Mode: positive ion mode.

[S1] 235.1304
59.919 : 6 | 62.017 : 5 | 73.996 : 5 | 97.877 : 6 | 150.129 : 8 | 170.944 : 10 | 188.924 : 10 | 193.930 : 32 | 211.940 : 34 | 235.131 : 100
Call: Tentative composition C12H20NaO3+. This ion alone may not settle the call. tR 2.2 min.

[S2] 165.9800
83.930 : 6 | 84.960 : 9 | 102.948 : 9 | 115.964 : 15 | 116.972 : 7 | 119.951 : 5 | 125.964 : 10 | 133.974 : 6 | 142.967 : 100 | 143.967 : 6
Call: Reads as inorganic or metal-containing ion. tR 2.3 min.

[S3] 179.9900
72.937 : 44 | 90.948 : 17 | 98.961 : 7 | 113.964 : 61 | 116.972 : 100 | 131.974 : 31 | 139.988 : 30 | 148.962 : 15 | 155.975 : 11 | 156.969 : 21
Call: Reads as inorganic or metal-containing ion. tR 2.6 min.

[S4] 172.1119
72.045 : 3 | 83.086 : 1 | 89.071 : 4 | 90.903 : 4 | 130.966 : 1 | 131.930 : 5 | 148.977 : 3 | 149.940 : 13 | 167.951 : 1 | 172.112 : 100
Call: No formula scored well. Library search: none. tR 2.7 min.

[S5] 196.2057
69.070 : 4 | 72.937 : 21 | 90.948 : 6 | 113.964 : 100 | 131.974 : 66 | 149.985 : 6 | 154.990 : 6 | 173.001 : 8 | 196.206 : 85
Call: Reads as inorganic or metal-containing ion. tR 2.7 min.

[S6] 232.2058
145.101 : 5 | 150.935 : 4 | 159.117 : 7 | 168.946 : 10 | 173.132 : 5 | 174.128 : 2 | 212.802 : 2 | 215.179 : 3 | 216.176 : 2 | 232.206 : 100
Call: Tentative composition C16H26N+. tR 2.7 min.
Peak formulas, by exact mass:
  145.101 = C11H13+ (C5H13N lost)
  159.117 = C12H15+ (C4H11N lost)
  173.132 = C13H17+ (C3H9N lost)
  174.128 = C12H16N+ (C4H10 lost)
  215.179 = C16H23+ (NH3 lost)
  232.206 = precursor

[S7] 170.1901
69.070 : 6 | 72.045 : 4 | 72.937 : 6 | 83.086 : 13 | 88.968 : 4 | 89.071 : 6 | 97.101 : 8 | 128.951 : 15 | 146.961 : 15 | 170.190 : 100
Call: Composition C11H24N+; not identified further. tR 2.7 min.

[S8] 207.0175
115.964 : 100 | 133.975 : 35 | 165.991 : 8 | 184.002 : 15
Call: Reads as inorganic or metal-containing ion. tR 4.3 min.

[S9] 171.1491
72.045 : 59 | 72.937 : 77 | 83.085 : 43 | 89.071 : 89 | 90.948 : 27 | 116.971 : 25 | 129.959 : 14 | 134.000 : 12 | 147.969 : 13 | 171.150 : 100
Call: Tentatively 3-Cyclohexyl-1,1-dimethylurea, CN(C)C(=O)NC1CCCCC1 (C9H18N2O, [M+H]+). tR 4.8 min.

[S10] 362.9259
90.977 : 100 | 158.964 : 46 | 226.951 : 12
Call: Probably not a sample metabolite as such: salt cluster ion, C5H5O10Na6+. tR 5.8 min.

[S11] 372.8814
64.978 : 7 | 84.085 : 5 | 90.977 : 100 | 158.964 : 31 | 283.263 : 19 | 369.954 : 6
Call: Reads as inorganic or metal-containing ion. tR 5.9 min.

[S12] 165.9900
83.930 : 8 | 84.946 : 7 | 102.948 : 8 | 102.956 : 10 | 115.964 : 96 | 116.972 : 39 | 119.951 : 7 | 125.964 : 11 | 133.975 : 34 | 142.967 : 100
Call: Reads as inorganic or metal-containing ion. tR 6.0 min.

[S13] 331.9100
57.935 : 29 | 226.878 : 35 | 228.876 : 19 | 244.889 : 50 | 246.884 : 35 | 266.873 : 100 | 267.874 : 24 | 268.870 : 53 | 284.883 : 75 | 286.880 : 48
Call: Reads as inorganic or metal-containing ion. tR 6.0 min.

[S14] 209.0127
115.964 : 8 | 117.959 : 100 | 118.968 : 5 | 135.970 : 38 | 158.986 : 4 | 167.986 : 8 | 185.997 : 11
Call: Reads as inorganic or metal-containing ion. tR 6.0 min.

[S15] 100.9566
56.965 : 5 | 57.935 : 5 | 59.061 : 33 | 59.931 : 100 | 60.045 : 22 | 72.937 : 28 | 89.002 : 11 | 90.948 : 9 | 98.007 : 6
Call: Reads as inorganic or metal-containing ion. tR 6.0 min.

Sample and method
MS platform: Q Exactive
Study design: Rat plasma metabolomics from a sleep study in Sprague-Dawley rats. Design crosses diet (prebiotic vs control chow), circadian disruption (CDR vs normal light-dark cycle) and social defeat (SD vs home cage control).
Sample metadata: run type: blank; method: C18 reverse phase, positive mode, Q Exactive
Data set: ONR Primary - Rat - plasma
